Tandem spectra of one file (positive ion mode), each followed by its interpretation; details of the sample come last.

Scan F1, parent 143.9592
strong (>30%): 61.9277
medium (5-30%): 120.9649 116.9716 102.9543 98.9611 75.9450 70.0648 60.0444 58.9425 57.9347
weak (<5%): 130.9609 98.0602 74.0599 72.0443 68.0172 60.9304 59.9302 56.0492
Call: Likely inorganic or metal-containing ion. Retention time: 12.1 min.

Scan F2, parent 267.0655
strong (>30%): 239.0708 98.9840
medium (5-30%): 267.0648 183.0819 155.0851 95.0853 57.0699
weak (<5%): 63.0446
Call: Ion formula probably C16H11O4+. Much of the strong signal is not assigned to this ion. Retention time: 12.0 min.

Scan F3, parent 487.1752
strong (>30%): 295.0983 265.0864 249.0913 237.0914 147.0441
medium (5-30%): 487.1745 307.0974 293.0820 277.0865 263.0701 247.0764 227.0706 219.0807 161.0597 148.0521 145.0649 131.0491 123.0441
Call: Small ions: 123.0441 C7H7O2+. Formula: undetermined. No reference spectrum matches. Retention time: 11.9 min.

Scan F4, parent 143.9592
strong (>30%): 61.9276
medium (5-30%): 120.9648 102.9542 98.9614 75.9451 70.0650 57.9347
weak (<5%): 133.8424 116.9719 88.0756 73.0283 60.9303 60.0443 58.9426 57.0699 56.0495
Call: Likely inorganic or metal-containing ion. Retention time: 11.9 min.

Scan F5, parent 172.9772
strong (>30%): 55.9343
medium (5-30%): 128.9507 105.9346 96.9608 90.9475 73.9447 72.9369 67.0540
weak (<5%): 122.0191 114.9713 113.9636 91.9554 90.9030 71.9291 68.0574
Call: Likely inorganic or metal-containing ion. Retention time: 11.9 min.

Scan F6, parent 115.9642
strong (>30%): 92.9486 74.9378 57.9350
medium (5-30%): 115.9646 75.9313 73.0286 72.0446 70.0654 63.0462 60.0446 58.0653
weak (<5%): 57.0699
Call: Reads as nickel adduct ion (NiC2H4NO+). Retention time: 11.9 min.

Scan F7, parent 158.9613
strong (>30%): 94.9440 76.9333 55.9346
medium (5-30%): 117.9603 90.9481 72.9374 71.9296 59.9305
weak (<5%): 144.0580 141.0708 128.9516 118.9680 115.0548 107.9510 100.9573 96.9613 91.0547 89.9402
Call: Likely inorganic or metal-containing ion. Retention time: 11.9 min.

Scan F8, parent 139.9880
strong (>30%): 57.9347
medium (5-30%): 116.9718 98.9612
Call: Likely inorganic or metal-containing ion. Retention time: 12.1 min.

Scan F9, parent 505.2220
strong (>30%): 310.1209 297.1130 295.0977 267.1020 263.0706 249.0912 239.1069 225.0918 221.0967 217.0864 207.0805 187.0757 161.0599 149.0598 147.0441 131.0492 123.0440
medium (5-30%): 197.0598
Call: Small ions: 123.0440 C7H7O2+. Formula candidates: C25H38NaO7S+ 0.11. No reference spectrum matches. Retention time: 12.0 min.

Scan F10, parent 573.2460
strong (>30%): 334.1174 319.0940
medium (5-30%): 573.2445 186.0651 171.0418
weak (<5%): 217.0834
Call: Ion formula probably C32H38NaO8+. Retention time: 12.0 min.
Annotated peaks: 171.0418 C9H8NaO2+ | 186.0651 C10H11NaO2+• | 217.0834 C11H14NaO3+ | 319.0940 C18H16NaO4+ | 334.1174 C19H19NaO4+• | 573.2445 C32H38NaO8+ (precursor)

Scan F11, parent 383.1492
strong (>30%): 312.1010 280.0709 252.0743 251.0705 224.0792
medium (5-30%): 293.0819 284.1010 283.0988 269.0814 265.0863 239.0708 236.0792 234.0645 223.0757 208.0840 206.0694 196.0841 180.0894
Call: Ion formula C22H23O6+; adduct and structure open. This scan alone may not settle the call. Retention time: 12.0 min.

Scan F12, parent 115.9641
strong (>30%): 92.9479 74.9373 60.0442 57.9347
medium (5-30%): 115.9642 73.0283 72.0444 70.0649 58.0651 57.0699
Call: Reads as nickel adduct ion (NiC2H4NO+). Retention time: 12.1 min.

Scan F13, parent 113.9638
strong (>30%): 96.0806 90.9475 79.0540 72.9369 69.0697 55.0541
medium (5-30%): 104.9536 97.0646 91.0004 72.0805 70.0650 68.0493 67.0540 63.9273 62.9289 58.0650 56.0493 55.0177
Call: Formula: undetermined. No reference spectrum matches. Retention time: 12.1 min.

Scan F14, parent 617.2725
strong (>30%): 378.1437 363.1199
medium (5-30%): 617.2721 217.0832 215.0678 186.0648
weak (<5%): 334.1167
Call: Likely formula C34H42O9 ([M+Na]+, ion C34H42NaO9+). Retention time: 11.9 min.
Annotated peaks: 186.0648 C10H11NaO2+• | 215.0678 C11H12NaO3+ | 217.0832 C11H14NaO3+ | 363.1199 C20H20NaO5+ | 378.1437 C21H23NaO5+• | 617.2721 C34H42NaO9+ (precursor)

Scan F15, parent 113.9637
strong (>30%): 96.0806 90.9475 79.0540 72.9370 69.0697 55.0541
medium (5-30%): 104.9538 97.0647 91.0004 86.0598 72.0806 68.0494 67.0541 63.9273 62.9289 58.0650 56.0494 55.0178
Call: Formula: undetermined. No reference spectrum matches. Retention time: 12.0 min.

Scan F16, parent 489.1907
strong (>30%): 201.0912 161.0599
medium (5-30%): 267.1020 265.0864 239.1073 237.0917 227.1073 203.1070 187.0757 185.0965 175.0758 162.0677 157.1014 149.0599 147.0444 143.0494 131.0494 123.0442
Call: Ion formula probably C29H29O7+. Retention time: 12.0 min.
Annotated peaks: 123.0442 C7H7O2+ | 131.0494 C9H7O+ | 143.0494 C10H7O+ | 147.0444 C9H7O2+ | 149.0599 C9H9O2+ | 157.1014 C12H13+ | 161.0599 C10H9O2+ | 162.0677 C10H10O2+• | 175.0758 C11H11O2+ | 185.0965 C13H13O+ | 187.0757 C12H11O2+ | 201.0912 C13H13O2+ | 203.1070 C13H15O2+ | 227.1073 C15H15O2+ | 237.0917 C16H13O2+ | 239.1073 C16H15O2+ | 265.0864 C17H13O3+ | 267.1020 C17H15O3+

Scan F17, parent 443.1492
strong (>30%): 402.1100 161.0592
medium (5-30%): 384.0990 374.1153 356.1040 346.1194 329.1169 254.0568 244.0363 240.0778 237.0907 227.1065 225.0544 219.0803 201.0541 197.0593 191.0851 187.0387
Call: Likely formula C27H22O6 ([M+H]+, ion C27H23O6+). Retention time: 11.8 min.
Annotated peaks: 161.0592 C10H9O2+ | 187.0387 C11H7O3+ | 191.0851 C15H11+ | 197.0593 C13H9O2+ | 201.0541 C12H9O3+ | 219.0803 C16H11O+ | 225.0544 C14H9O3+ | 227.1065 C15H15O2+ | 237.0907 C16H13O2+ | 240.0778 C15H12O3+• | 244.0363 C13H8O5+• | 254.0568 C15H10O4+• | 329.1169 C22H17O3+ | 346.1194 C22H18O4+• | 356.1040 C23H16O4+• | 374.1153 C23H18O5+• | 384.0990 C24H16O5+• | 402.1100 C24H18O6+•

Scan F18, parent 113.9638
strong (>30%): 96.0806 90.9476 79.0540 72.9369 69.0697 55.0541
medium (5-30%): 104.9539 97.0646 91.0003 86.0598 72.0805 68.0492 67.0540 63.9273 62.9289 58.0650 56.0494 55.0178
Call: Formula: undetermined. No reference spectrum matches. Retention time: 11.8 min.

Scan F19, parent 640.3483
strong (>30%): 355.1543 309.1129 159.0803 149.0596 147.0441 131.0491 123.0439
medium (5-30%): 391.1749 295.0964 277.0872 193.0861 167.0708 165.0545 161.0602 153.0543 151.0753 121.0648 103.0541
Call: Ion formula probably C36H50NO9+. Retention time: 11.9 min.
Annotated peaks: 103.0541 C8H7+ | 121.0648 C8H9O+ | 123.0439 C7H7O2+ | 131.0491 C9H7O+ | 147.0441 C9H7O2+ | 149.0596 C9H9O2+ | 151.0753 C9H11O2+ | 153.0543 C8H9O3+ | 159.0803 C11H11O+ | 161.0602 C10H9O2+ | 165.0545 C9H9O3+ | 167.0708 C9H11O3+ | 193.0861 C11H13O3+ | 277.0872 C21H11N+• | 295.0964 C18H15O4+ | 309.1129 C19H17O4+ | 355.1543 C21H23O5+ | 391.1749 C21H27O7+

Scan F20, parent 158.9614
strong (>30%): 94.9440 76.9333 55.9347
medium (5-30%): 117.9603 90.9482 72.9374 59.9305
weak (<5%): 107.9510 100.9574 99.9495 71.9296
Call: Likely inorganic or metal-containing ion. Retention time: 12.1 min.

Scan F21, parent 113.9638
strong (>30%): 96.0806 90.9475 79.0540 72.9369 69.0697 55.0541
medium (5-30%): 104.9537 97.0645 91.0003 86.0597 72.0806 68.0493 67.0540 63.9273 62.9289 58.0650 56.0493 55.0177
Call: Formula: undetermined. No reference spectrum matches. Retention time: 12.0 min.

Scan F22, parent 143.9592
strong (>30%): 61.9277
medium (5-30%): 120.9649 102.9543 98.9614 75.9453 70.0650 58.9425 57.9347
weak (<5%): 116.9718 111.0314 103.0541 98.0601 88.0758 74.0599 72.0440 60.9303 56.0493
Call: Likely inorganic or metal-containing ion. Retention time: 12.0 min.

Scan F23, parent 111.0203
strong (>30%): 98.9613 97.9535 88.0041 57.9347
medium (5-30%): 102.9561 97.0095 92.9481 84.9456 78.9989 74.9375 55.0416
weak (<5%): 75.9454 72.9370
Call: Likely inorganic or metal-containing ion. Retention time: 12.0 min.

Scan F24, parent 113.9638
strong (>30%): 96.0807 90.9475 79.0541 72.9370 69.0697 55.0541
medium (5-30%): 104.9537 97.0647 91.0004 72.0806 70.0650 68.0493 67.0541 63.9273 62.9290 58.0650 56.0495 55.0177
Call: Formula: undetermined. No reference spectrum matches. Retention time: 11.9 min.

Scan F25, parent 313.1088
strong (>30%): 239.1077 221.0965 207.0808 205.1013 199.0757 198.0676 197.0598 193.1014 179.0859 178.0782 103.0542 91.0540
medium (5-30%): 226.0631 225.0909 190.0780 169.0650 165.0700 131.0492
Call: Likely formula C18H16O5 ([M+H]+, ion C18H17O5+). Retention time: 12.0 min.
Annotated peaks: 91.0540 C7H7+ | 103.0542 C8H7+ | 131.0492 C9H7O+ | 165.0700 C13H9+ | 169.0650 C12H9O+ | 178.0782 C14H10+• | 179.0859 C14H11+ | 190.0780 C15H10+• | 193.1014 C15H13+ | 197.0598 C13H9O2+ | 198.0676 C13H10O2+• | 199.0757 C13H11O2+ | 205.1013 C16H13+ | 207.0808 C15H11O+ | 221.0965 C16H13O+ loss of C2H4O4 | 225.0909 C15H13O2+ loss of C3H4O3 | 226.0631 C14H10O3+•

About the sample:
Species: Piper
Mass spectrometer: Orbitrap ID-X
Preparation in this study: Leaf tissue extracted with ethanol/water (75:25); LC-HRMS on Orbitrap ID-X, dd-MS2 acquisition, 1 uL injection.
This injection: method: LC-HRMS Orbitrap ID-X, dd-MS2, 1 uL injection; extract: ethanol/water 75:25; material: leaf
Title: Piper Plants LC-HRMS Screening
Repository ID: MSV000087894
